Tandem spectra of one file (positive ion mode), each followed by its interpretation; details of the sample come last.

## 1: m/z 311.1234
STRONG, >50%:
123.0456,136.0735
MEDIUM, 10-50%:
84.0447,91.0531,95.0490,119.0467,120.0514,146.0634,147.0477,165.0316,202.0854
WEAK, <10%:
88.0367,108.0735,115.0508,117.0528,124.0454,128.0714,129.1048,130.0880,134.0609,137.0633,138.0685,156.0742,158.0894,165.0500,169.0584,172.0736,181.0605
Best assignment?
[M+H]+ of C14H18N2O6, probably Glutamyltyrosine, NC(CCC(=O)NC(Cc1ccc(O)cc1)C(=O)O)C(=O)O. Eluted at 78 s.
Fragment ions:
- 202.0854: C12H12NO2+ (C2H7NO4 lost)
- 181.0605: C8H9N2O3+ (C6H10O3 lost)
- 172.0736: C11H10NO+ (C3H9NO5 lost)
- 165.0500: C4H9N2O5+ (C10H10O lost)
- 134.0609: C8H8NO+ (C6H11NO5 lost)
- 128.0714: C6H10NO2+ (C8H9NO4 lost)
- 117.0528: C5H9O3+ (C9H10N2O3 lost)
- 115.0508: C4H7N2O2+ (C10H12O4 lost)
- 95.0490: C6H7O+
- 91.0531: C7H7+ benzyl/tropylium
- 84.0447: C4H6NO+
Possible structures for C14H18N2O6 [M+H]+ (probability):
- Glutamyltyrosine, NC(CCC(=O)NC(Cc1ccc(O)cc1)C(=O)O)C(=O)O, p=87%
- none of these, p=13%

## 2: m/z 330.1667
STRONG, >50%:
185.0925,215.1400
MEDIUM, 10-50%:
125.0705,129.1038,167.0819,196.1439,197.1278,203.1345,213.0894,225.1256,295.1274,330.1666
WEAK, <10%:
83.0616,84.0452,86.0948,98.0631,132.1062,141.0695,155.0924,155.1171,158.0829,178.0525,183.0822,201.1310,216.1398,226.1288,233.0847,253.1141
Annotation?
Small ions: 141.0695 C11H9+, 86.0948 C5H12N+, 84.0452 C4H6NO+, 83.0616 C4H7N2+. Eluted at 82 s.

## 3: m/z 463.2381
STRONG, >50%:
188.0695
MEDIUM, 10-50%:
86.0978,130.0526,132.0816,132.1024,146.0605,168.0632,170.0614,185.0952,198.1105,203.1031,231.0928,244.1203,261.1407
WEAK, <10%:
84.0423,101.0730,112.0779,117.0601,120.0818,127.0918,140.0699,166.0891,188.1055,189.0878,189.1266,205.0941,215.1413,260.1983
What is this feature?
Small ions: 132.1024 C6H14NO2+. Eluted at 141 s.

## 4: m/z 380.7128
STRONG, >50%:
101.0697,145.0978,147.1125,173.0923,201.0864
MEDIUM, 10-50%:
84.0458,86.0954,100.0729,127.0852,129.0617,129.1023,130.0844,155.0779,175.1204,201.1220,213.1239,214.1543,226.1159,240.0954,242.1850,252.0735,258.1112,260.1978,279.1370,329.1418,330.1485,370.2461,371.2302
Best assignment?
Small ions: 101.0697 C4H9N2O+, 86.0954 C5H12N+. Possible markers: 86.0954 (leucine or isoleucine immonium). Eluted at 148 s.

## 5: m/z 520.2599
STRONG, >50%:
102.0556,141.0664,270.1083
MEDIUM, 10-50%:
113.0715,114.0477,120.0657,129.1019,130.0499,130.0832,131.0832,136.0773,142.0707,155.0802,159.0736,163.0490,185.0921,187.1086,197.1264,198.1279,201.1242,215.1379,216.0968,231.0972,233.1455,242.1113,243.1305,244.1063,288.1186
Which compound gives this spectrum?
C21H38N5O10+; most likely C21H37N5O10 as [M+H]+. No structure assigned. Eluted at 149 s.
Fragment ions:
- 288.1186: C11H18N3O6+
- 270.1083: C11H16N3O5+
- 244.1063: C13H14N3O2+
- 243.1305: C6H19N4O6+
- 242.1113: C10H16N3O4+
- 231.0972: C9H15N2O5+
- 216.0968: C8H14N3O4+
- 215.1379: C10H19N2O3+
- 201.1242: C9H17N2O3+
- 187.1086: C8H15N2O3+
- 185.0921: C8H13N2O3+
- 163.0490: C8H7N2O2+
- 155.0802: C7H11N2O2+
- 141.0664: C6H9N2O2+
- 130.0499: C5H8NO3+
- 129.1019: C6H13N2O+
- 120.0657: C4H10NO3+
- 113.0715: C5H9N2O+
- 102.0556: C4H8NO2+

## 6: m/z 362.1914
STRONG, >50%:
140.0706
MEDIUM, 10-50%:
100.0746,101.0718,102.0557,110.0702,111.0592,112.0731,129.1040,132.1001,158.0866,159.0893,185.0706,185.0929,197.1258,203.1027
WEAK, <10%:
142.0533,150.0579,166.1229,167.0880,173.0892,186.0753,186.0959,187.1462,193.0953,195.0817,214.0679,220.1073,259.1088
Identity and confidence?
Best ion formula, uncertain: C15H28N3O7+. This ion alone may not settle the call. Eluted at 150 s.
Fragment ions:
- 259.1088: C14H15N2O3+ (CH13NO4 lost)
- 214.0679: C4H12N3O7+ (C11H16 lost)
- 203.1027: C8H15N2O4+ (C7H13NO3 lost)
- 193.0953: C10H13N2O2+ (C5H15NO5 lost)
- 187.1462: C14H19+ (CH9N3O7 lost)
- 186.0753: C8H12NO4+ (C7H16N2O3 lost)
- 185.0929: C8H13N2O3+ (C7H15NO4 lost)
- 185.0706: C11H9N2O+ (C4H19NO6 lost)
- 166.1229: C10H16NO+ (C5H12N2O6 lost)
- 140.0706: C7H10NO2+
- 132.1001: C6H14NO2+
- 110.0702: C5H8N3+
- 102.0557: C4H8NO2+
- 101.0718: C4H9N2O+
- 100.0746: C5H10NO+

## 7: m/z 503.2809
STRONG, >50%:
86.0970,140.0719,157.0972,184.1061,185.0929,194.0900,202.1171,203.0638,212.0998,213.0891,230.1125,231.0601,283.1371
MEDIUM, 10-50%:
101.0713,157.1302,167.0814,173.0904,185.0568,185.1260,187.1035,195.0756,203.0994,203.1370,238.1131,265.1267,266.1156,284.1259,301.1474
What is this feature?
C21H39N6O8+; most likely C21H38N6O8 as [M+H]+. No structure assigned. Eluted at 153 s.
Fragment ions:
- 266.1156: C17H16NO2+
- 238.1131: C6H16N5O5+
- 230.1125: C9H16N3O4+
- 202.1171: C8H16N3O3+
- 195.0756: C9H11N2O3+
- 185.0929: C8H13N2O3+
- 185.0568: C8H5N6+
- 173.0904: C7H13N2O3+
- 167.0814: C8H11N2O2+
- 157.0972: C7H13N2O2+
- 101.0713: C4H9N2O+
- 86.0970: C5H12N+
Possible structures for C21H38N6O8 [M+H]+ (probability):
- CC(C)CC(NC(=O)C(C)NC(=O)C(NC(=O)C(N)CCC(N)=O)C(C)O)C(=O)NC(C)C(=O)O (in silico), p=13%
- none of these, p=87%

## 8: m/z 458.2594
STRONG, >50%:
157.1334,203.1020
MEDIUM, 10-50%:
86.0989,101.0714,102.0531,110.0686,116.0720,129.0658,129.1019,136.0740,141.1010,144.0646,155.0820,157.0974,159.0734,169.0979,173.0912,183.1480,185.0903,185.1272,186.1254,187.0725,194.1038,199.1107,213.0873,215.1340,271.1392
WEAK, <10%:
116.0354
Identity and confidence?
C20H36N5O7+; most likely C20H35N5O7 as [M+H]+. No structure assigned. A better scan would help confirm this. Eluted at 155 s.
Fragment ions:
- 271.1392: C11H19N4O4+ (C9H17NO3 lost)
- 213.0873: C9H13N2O4+
- 203.1020: C8H15N2O4+
- 199.1107: C14H15O+
- 194.1038: C8H12N5O+
- 186.1254: C13H16N+
- 185.1272: C9H17N2O2+
- 185.0903: C8H13N2O3+
- 183.1480: C10H19N2O+
- 173.0912: C7H13N2O3+
- 169.0979: C8H13N2O2+
- 157.1334: C8H17N2O+
- 157.0974: C7H13N2O2+
- 155.0820: C7H11N2O2+
- 144.0646: C6H10NO3+
- 141.1010: C7H13N2O+
- 129.1019: C6H13N2O+
- 129.0658: C5H9N2O2+
- 101.0714: C4H9N2O+
Possible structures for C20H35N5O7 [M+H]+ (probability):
- CC(C)CC(NC(=O)C(C)N)C(=O)NC(C)C(=O)N1CCCC1C(=O)NC(CO)C(=O)O (in silico), p=10%
- CCC(C)C(NC(=O)C(C)N)C(=O)NC(C)C(=O)N1CCCC1C(=O)NC(CO)C(=O)O (in silico), p=4%
- none of these, p=86%

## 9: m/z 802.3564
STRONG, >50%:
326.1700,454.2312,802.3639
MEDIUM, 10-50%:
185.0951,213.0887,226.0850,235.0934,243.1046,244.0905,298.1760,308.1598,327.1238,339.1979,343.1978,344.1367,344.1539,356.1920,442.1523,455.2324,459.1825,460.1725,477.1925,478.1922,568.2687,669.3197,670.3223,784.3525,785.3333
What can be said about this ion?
Precursor loses NH3 to 785.3333. Eluted at 156 s.

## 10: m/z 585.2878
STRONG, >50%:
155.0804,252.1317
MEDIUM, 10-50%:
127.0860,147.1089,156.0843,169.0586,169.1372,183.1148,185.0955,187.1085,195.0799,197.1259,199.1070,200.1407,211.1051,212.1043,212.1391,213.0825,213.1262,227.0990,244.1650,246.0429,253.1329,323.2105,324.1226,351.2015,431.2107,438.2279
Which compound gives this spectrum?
Best ion formula, uncertain: C25H41N6O10+. A better scan would help confirm this. Eluted at 157 s.
Fragment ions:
- 438.2279: C19H36NO10+ (C6H5N5 lost)
- 323.2105: C21H27N2O+
- 244.1650: C11H22N3O3+
- 213.1262: C15H17O+
- 213.0825: C4H13N4O6+
- 212.1391: C10H18N3O2+
- 199.1070: C9H15N2O3+
- 195.0799: C14H11O+
- 187.1085: C8H15N2O3+
- 185.0955: C13H13O+
- 183.1148: C14H15+
- 155.0804: C7H11N2O2+
- 127.0860: C6H11N2O+
Possible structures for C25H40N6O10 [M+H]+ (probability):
- CC(C)C(NC(=O)C1CCCN1C(=O)C1CCCN1C(=O)CN)C(=O)NC(CO)C(=O)NC(CCC(=O)O)C(=O)O (in silico), p=12%
- none of these, p=88%

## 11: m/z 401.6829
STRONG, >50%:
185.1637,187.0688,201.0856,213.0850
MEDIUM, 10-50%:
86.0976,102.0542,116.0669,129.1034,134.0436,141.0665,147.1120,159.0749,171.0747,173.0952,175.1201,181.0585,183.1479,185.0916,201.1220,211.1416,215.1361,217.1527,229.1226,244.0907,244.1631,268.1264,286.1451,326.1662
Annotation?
Small ions: 102.0542 C4H8NO2+, 86.0976 C5H12N+. Possible markers: 86.0976 (leucine or isoleucine immonium). Eluted at 157 s.

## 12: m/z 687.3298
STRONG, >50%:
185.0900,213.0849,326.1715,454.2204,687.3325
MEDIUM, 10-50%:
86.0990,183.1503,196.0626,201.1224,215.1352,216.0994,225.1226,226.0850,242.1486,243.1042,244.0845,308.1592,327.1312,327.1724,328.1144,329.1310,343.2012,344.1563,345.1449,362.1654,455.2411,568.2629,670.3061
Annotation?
C28H47N8O12+; most likely C28H46N8O12 as [M+H]+. No structure assigned. Eluted at 157 s.
Fragment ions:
- 687.3325: precursor
- 670.3061: C28H44N7O12+ (NH3 lost)
- 568.2629: C25H38N5O10+ (C3H9N3O2 lost)
- 244.0845: C16H10N3+
- 242.1486: C11H20N3O3+
- 226.0850: C14H12NO2+
- 225.1226: C11H17N2O3+
- 201.1224: C9H17N2O3+
- 183.1503: C10H19N2O+

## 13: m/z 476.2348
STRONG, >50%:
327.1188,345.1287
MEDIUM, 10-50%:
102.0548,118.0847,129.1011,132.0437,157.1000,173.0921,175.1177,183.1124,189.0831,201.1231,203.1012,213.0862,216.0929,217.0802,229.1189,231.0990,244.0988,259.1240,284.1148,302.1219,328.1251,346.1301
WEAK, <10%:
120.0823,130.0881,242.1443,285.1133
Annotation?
Small ions: 118.0847 C5H12NO2+, 102.0548 C4H8NO2+. Eluted at 158 s.

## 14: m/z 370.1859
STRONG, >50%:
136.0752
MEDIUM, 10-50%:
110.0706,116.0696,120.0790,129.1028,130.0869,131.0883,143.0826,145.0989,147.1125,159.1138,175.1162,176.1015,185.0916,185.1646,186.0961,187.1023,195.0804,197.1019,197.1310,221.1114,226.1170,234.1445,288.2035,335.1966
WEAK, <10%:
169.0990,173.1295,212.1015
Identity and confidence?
Small ions: 130.0869 C6H12NO2+, 129.1028 C6H13N2O+, 116.0696 C5H10NO2+. Eluted at 159 s.

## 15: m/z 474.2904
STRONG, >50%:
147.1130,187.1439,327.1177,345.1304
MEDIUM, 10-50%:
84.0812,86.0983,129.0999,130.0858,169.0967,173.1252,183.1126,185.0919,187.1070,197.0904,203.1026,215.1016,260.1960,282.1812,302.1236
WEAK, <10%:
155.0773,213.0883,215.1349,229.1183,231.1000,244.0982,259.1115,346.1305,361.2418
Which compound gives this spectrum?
Best ion formula, uncertain: C21H40N5O7+. The call may need more than this one scan. Eluted at 160 s.
Fragment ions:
- 361.2418: C16H33N4O5+ (C5H7NO2 lost)
- 302.1236: C13H20NO7+ (C8H20N4 lost)
- 282.1812: C14H24N3O3+ (C7H16N2O4 lost)
- 260.1960: C12H26N3O3+
- 231.1000: C14H15O3+
- 229.1183: C10H17N2O4+
- 215.1016: C9H15N2O4+
- 203.1026: C8H15N2O4+
- 197.0904: C9H13N2O3+
- 187.1439: C9H19N2O2+
- 187.1070: C8H15N2O3+
- 185.0919: C8H13N2O3+
- 183.1126: C9H15N2O2+
- 169.0967: C8H13N2O2+
- 147.1130: C6H15N2O2+
- 130.0858: C6H12NO2+
- 84.0812: C5H10N+

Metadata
Sample origin: Mus musculus
Acquired on: maXis
Preparation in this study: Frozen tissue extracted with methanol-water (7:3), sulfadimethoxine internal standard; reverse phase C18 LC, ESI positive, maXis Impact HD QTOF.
Material: ileum
Extract: methanol-water (7:3)
Method: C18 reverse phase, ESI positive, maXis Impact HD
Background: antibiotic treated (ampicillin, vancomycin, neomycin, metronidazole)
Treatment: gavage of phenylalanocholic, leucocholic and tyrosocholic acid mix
Health: healthy
Data set: Antibiotic Mice All Tissue
